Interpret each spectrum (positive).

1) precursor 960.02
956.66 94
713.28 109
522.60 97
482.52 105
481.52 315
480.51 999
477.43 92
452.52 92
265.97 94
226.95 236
Best ion formula, uncertain: C64H131N2O2+. Another ion of the same compound would help confirm this. Estimated probability 0.50. RT 719 s.

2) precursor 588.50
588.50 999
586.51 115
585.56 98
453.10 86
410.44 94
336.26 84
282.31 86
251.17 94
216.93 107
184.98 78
Best ion formula, uncertain: C35H67NNaO4+. Another ion of the same compound would help confirm this. RT 727 s.

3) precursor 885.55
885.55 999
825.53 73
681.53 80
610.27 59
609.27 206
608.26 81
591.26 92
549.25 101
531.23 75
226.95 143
Best ion formula, uncertain: C55H73N4O6+. Another ion of the same compound would help confirm this. Estimated probability 0.56. RT 745 s.

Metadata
Source: Cyanobacteria
MS platform: maXis
Preparation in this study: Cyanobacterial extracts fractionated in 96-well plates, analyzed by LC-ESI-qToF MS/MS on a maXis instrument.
Method: LC-ESI-qToF MS/MS, maXis
Study: Cyanobacteria
Accession: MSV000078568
